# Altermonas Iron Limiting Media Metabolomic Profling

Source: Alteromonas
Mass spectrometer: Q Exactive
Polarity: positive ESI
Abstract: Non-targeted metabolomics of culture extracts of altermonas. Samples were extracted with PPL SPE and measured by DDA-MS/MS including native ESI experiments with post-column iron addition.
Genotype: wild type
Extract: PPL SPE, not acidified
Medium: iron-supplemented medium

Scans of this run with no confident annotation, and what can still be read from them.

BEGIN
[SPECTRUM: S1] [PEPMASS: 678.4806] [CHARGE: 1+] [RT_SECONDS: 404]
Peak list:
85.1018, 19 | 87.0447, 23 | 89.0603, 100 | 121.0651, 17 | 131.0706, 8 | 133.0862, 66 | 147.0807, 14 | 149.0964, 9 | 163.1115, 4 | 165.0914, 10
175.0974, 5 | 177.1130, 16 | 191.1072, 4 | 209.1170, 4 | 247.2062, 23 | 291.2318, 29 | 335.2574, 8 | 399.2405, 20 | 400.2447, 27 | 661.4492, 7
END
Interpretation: Tentatively CCCCCCCCCc1ccc(OCCOCCOCCOCCOCCOCCOCCOCCOCCOCCO)cc1 or a related isomer (C35H64O11, [M+NH4]+).
Chance of each structure for C35H64O11 [M+NH4]+: CCCCCCCCCc1ccc(OCCOCCOCCOCCOCCOCCOCCOCCOCCOCCO)cc1 (0.18) | CCCCCCC(C)(C)c1ccc(OCCOCCOCCOCCOCCOCCOCCOCCOCCOCCO)cc1 (0.14) | CC(C)CC(C)CC(C)c1ccc(OCCOCCOCCOCCOCCOCCOCCOCCOCCOCCO)cc1 (0.06) | not listed (0.62)
Fragment ions: 85.1018 C6H13+ | 87.0447 C4H7O2+ | 89.0603 C4H9O2+ | 121.0651 C8H9O+ | 131.0706 C6H11O3+ | 133.0862 C6H13O3+ | 147.0807 C10H11O+ | 149.0964 C10H13O+ | 163.1115 C11H15O+ | 165.0914 C10H13O2+ | 175.0974 C8H15O4+ | 177.1130 C8H17O4+ | 191.1072 C12H15O2+ | 209.1170 C12H17O3+ | 247.2062 C17H27O+ | 291.2318 C19H31O2+ | 335.2574 C21H35O3+ | 400.2447 C21H36O7+• | 661.4492 C35H65O11+ (loss of NH3)

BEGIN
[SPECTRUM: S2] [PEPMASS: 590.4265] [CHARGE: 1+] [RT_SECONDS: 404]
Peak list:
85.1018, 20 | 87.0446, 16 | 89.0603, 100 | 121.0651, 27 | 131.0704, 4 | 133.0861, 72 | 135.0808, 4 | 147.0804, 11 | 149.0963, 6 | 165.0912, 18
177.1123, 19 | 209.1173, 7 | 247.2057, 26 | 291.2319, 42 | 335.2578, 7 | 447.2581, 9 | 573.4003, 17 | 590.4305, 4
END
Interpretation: Tentatively CCCCCCCCCc1ccc(OCCOCCOCCOCCOCCOCCOCCOCCO)cc1 or a related isomer (C31H56O9, [M+NH4]+). Class: Phenol ethers.
Chance of each structure for C31H56O9 [M+NH4]+: CCCCCCCCCc1ccc(OCCOCCOCCOCCOCCOCCOCCOCCO)cc1 (0.30) | CCCCCCC(C)(C)c1ccc(OCCOCCOCCOCCOCCOCCOCCOCCO)cc1 (0.20) | not listed (0.50)
Fragment ions: 85.1018 C6H13+ | 87.0446 C4H7O2+ | 121.0651 C8H9O+ | 131.0704 C6H11O3+ | 135.0808 C9H11O+ | 147.0804 C10H11O+ | 149.0963 C10H13O+ | 165.0912 C10H13O2+ | 209.1173 C12H17O3+ | 247.2057 C17H27O+ | 291.2319 C19H31O2+ | 447.2581 C22H39O9+ | 573.4003 C31H57O9+ (loss of NH3) | 590.4305 precursor

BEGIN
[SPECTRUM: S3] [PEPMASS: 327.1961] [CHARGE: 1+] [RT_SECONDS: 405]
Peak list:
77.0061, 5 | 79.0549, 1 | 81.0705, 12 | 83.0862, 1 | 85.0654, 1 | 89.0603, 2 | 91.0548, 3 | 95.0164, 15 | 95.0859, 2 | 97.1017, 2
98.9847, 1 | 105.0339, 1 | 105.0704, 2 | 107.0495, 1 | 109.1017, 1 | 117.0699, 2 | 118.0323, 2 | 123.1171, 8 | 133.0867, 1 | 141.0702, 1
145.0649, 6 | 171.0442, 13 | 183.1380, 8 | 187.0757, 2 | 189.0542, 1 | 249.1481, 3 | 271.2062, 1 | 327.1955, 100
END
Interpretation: Tentative composition C21H27O3+.
Chance of each structure for C21H26O3 [M+H]+: CC(C)(C)C1CCC(CC2=C(O)c3ccccc3C(=O)C2=O)CC1 (0.33) | CC#CC(CC(=O)O)c1ccc(OCC(C=CCCC)=CC)cc1 (0.03) | 3-(6-naphthalen-2-yloxyhexyl)pentane-2,4-dione, CC(=O)C(CCCCCCOc1ccc2ccccc2c1)C(C)=O (0.03) | not listed (0.61)
Fragment ions: 79.0549 C6H7+ | 81.0705 C6H9+ | 83.0862 C6H11+ | 85.0654 C5H9O+ | 91.0548 C7H7+ | 95.0859 C7H11+ | 97.1017 C7H13+ | 105.0339 C7H5O+ | 105.0704 C8H9+ | 107.0495 C7H7O+ | 109.1017 C8H13+ | 117.0699 C9H9+ | 123.1171 C9H15+ | 141.0702 C11H9+ | 145.0649 C10H9O+ | 171.0442 C11H7O2+ | 183.1380 C11H19O2+ | 187.0757 C12H11O2+ | 189.0542 C11H9O3+ | 249.1481 C15H21O3+ (loss of C6H6) | 271.2062 C19H27O+ (loss of C2O2) | 327.1955 precursor

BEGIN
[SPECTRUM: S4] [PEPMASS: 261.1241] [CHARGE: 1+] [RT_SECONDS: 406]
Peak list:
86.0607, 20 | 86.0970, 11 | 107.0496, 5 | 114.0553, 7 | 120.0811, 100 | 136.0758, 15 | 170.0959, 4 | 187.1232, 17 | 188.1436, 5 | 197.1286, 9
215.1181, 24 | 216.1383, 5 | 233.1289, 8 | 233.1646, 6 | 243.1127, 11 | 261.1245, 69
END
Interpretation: [M+H]+ of C14H16N2O3; probably cyclo(-L-Phe-D-6-Hyp), O=C1C(Cc2ccccc2)N=C(O)C2(O)CCCN12 or a near isomer. Class: Carboxylic acids and derivatives.
Chance of each structure for C14H16N2O3 [M+H]+: cyclo(Phe-4-Hyp), O=C1C(Cc2ccccc2)N=C(O)C2CC(O)CN12 (0.30) | cyclo(-L-Phe-D-6-Hyp), O=C1C(Cc2ccccc2)N=C(O)C2(O)CCCN12 (0.22) | O=C1NC(Cc2ccccc2)C(=O)N2CCC(O)C12 (0.08) | 3S-hydroxylcyclo(S-Pro-S-Phe), O=C1NC(Cc2ccccc2)C(=O)N2C(O)CCC12 (0.06) | not listed (0.34)
Fragment ions: 86.0607 C4H8NO+ | 86.0970 C5H12N+ | 107.0496 C7H7O+ | 114.0553 C5H8NO2+ | 120.0811 C8H10N+ | 136.0758 C8H10NO+ | 170.0959 C12H12N+ (loss of C2H5NO3) | 187.1232 C12H15N2+ (loss of C2H2O3) | 215.1181 C13H15N2O+ (loss of CH2O2) | 233.1289 C13H17N2O2+ (loss of CO) | 243.1127 C14H15N2O2+ (loss of H2O) | 261.1245 precursor

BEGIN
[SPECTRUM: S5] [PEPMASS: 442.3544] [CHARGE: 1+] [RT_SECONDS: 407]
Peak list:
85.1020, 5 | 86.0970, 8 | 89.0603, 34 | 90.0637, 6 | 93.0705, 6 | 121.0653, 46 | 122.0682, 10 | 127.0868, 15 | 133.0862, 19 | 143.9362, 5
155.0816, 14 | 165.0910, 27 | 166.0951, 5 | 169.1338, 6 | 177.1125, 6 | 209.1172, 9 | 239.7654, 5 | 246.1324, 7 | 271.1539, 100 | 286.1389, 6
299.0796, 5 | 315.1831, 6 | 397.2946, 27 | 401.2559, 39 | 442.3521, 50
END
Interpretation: C25H48NO5+; most likely C25H44O5 as [M+NH4]+. No structure assigned.
Fragment ions: 85.1020 C6H13+ | 93.0705 C7H9+ | 121.0653 C8H9O+ | 165.0910 C10H13O2+ | 209.1172 C12H17O3+ | 246.1324 C11H20NO5+ | 271.1539 C14H23O5+ | 397.2946 C23H41O5+ (loss of C2H7N) | 442.3521 precursor

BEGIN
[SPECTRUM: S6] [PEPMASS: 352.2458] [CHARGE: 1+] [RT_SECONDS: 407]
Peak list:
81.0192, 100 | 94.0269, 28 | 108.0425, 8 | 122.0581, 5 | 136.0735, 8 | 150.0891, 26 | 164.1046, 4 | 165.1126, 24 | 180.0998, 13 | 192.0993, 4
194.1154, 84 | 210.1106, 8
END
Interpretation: C18H35NNaO4+; most likely C18H35NO4 as [M+Na]+. No structure assigned.
Chance of each structure for C18H35NO4 [M+Na]+: CCCCCCCCC1OOC(CCCCCCCC(N)=O)O1 (in silico) (0.19) | not listed (0.81)
Fragment ions: 81.0192 CH5O4+ | 94.0269 C3H5NNaO+ | 108.0425 C4H7NNaO+ | 122.0581 C5H9NNaO+ | 136.0735 C6H11NNaO+ | 150.0891 C7H13NNaO+ | 164.1046 C8H15NNaO+ | 165.1126 C7H17O4+ | 180.0998 C8H15NNaO2+ | 192.0993 C9H15NNaO2+ | 194.1154 C9H17NNaO2+ | 210.1106 C9H17NNaO3+

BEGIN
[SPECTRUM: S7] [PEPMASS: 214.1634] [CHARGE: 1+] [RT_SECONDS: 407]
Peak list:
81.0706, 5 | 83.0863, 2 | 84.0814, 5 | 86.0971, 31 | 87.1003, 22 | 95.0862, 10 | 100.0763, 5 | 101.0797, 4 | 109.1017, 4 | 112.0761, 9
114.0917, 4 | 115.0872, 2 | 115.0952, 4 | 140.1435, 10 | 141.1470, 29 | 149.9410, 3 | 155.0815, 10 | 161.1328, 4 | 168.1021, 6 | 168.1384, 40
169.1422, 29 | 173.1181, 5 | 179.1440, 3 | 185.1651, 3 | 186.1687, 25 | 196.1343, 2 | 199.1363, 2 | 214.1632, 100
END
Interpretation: Mass differences fit CO to 186.1687, CH3NO to 169.1422. Low-mass fragments fit 140.1435 C9H18N+, 109.1017 C8H13+, 95.0862 C7H11+, 86.0971 C5H12N+, 84.0814 C5H10N+, 83.0863 C6H11+, 81.0706 C6H9+. Commonly read as 86.0971 (leucine or isoleucine immonium), though other structures fit.

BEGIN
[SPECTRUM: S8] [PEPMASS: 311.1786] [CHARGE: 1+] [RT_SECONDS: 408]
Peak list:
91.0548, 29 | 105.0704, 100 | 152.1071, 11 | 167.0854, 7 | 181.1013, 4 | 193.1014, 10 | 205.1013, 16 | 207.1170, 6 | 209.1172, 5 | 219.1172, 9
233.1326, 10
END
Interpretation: Candidate ion formulas, none certain: C16H27N2O2S+ 0.40; C24H23+ 0.17. Low-mass fragments fit 105.0704 C8H9+, 91.0548 C7H7+. Commonly read as 91.0548 (benzyl or tropylium), though other structures fit.

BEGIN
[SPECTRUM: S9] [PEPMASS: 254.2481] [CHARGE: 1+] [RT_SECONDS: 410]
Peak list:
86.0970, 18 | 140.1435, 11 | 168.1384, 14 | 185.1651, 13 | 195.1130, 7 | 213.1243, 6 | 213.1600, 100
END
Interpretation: Low-mass fragments fit 140.1435 C9H18N+, 86.0970 C5H12N+. Commonly read as 86.0970 (leucine or isoleucine immonium), though other structures fit.

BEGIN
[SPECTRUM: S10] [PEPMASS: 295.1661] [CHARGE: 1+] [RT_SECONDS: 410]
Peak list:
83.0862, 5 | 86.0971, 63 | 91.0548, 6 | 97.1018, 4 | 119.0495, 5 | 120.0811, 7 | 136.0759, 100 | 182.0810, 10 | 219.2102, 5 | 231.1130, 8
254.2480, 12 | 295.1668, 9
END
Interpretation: [M+H]+ of C15H22N2O4; probably Ile-Tyr, CCC(C)C(N)C(=O)NC(Cc1ccc(O)cc1)C(=O)O or a near isomer. Class: Carboxylic acids and derivatives.
Chance of each structure for C15H22N2O4 [M+H]+: H-Leu-Tyr-OH, CC(C)CC(N)C(=O)NC(Cc1ccc(O)cc1)C(=O)O (0.30) | Ile-Tyr, CCC(C)C(N)C(=O)NC(Cc1ccc(O)cc1)C(=O)O (0.06) | H-Tyr-Leu-OH, CC(C)CC(NC(=O)C(N)Cc1ccc(O)cc1)C(=O)O (0.06) | not listed (0.58)
Fragment ions: 83.0862 C6H11+ | 86.0971 C5H12N+ | 91.0548 C7H7+ | 97.1018 C7H13+ | 119.0495 C8H7O+ | 120.0811 C8H10N+ | 136.0759 C8H10NO+ | 182.0810 C9H12NO3+ | 231.1130 C13H15N2O2+ (loss of C2H8O2) | 295.1668 precursor

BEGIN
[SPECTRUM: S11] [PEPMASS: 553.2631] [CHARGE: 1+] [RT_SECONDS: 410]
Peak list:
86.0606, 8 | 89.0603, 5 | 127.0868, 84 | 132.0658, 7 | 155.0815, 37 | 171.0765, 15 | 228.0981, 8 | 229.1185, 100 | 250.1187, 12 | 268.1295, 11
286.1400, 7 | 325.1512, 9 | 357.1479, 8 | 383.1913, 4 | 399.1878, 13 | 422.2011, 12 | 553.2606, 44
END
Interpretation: Tentatively NCC(=O)N1CCCC1C(=O)N1CC(O)CC1C(=O)NCC(=O)N1CCCC1C(=O)N1CC(O)CC1C(=O)O or a related isomer (C24H36N6O9, [M+H]+). Class: Carboxylic acids and derivatives.
Chance of each structure for C24H36N6O9 [M+H]+: NCC(=O)N1CCCC1C(=O)N1CC(O)CC1C(=O)NCC(=O)N1CCCC1C(=O)N1CC(O)CC1C(=O)O (0.55) | not listed (0.45)
Fragment ions: 86.0606 C4H8NO+ | 89.0603 C4H9O2+ | 127.0868 C6H11N2O+ | 132.0658 C5H10NO3+ | 155.0815 C7H11N2O2+ | 171.0765 C7H11N2O3+ | 228.0981 C9H14N3O4+ | 250.1187 C12H16N3O3+ | 268.1295 C12H18N3O4+ | 286.1400 C12H20N3O5+ | 383.1913 C17H27N4O6+ | 399.1878 C17H27N4O7+ | 422.2011 C16H30N4O9+• | 553.2606 precursor

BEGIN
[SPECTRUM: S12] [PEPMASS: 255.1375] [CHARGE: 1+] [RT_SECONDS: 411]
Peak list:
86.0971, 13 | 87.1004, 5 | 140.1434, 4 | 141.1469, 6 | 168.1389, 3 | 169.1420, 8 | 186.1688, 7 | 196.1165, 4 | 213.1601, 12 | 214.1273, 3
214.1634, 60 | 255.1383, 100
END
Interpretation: Low-mass fragments fit 140.1434 C9H18N+, 86.0971 C5H12N+. Commonly read as 86.0971 (leucine or isoleucine immonium), though other structures fit.

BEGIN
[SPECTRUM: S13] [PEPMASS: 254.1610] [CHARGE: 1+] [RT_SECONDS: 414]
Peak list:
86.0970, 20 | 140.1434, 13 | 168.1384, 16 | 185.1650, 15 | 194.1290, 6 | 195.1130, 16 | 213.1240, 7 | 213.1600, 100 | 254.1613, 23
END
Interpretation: Tentative composition C11H20N5O2+.

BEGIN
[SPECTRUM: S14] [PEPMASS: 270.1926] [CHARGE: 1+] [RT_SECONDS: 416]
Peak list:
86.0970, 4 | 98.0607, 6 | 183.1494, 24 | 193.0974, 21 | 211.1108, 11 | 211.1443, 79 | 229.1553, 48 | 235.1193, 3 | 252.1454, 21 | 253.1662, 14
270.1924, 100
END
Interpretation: Tentative composition C12H24N5O2+.
Chance of each structure for C12H23N5O2 [M+H]+: cyclo(L-Leu-Arg), CC(C)CC1NC(=O)C(CCCNC(=N)N)NC1=O (0.27) | CCC(C)C1NC(=O)C(CCCNC(=N)N)NC1=O (in silico) (0.03) | not listed (0.70)
Fragment ions: 86.0970 C5H12N+ | 98.0607 C5H8NO+ | 183.1494 C10H19N2O+ (loss of C2H5N3O) | 211.1443 C11H19N2O2+ (loss of CH5N3) | 253.1662 C12H21N4O2+ (loss of NH3) | 270.1924 precursor

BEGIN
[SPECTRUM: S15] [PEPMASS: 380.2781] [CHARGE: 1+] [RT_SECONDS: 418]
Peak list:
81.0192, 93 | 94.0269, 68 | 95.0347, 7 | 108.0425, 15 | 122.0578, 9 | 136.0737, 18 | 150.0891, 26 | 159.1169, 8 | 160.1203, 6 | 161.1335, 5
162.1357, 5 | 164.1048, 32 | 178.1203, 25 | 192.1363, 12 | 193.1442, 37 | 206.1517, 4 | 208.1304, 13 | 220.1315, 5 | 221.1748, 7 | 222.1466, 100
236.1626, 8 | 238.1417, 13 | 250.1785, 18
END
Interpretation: Low-mass fragments fit 159.1169 C12H15+, 95.0347 C3H3N4+.

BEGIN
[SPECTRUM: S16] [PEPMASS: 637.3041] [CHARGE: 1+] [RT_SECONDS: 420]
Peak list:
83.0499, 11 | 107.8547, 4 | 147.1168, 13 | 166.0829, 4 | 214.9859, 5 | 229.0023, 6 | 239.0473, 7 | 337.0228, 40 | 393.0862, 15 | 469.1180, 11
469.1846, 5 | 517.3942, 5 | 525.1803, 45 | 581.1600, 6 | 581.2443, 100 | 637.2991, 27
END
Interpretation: Tentatively CC(C)(C)c1ccc(OP2(=O)OCC3(CO2)COP(=O)(Oc2ccc(C(C)(C)C)cc2C(C)(C)C)OC3)c(C(C)(C)C)c1 (C33H50O8P2, [M+H]+).
Chance of each structure for C33H50O8P2 [M+H]+: CC(C)(C)c1ccc(OP2(=O)OCC3(CO2)COP(=O)(Oc2ccc(C(C)(C)C)cc2C(C)(C)C)OC3)c(C(C)(C)C)c1 (0.64) | not listed (0.36)
Fragment ions: 83.0499 C5H7O+ | 147.1168 C11H15+ | 214.9859 C4H9O6P2+ | 229.0023 C5H11O6P2+ | 239.0473 C11H12O4P+ | 337.0228 C11H15O8P2+ | 393.0862 C15H23O8P2+ | 469.1180 C21H27O8P2+ | 525.1803 C25H35O8P2+ | 581.2443 C29H43O8P2+ (loss of C4H8) | 637.2991 precursor

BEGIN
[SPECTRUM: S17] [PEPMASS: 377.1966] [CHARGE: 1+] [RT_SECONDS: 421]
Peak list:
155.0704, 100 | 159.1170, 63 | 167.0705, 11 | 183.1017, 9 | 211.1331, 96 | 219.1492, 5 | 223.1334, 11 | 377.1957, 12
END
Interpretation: C21H29O6+; most likely C21H28O6 as [M+H]+. No structure assigned.
Fragment ions: 155.0704 C8H11O3+ | 159.1170 C12H15+ | 167.0705 C9H11O3+ | 183.1017 C10H15O3+ | 211.1331 C12H19O3+ | 223.1334 C13H19O3+ | 377.1957 precursor

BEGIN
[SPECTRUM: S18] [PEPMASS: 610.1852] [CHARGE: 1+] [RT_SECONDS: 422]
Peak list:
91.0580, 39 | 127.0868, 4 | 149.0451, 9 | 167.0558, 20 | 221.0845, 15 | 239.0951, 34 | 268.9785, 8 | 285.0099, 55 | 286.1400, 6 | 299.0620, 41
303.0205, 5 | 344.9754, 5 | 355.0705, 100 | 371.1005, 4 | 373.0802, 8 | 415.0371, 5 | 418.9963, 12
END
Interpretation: Reads as siloxane background ion.

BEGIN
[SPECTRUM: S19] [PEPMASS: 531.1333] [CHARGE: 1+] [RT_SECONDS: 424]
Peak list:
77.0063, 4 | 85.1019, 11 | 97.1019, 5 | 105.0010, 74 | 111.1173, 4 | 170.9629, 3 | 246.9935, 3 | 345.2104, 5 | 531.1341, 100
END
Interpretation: Low-mass fragments fit 97.1019 C7H13+, 85.1019 C6H13+.
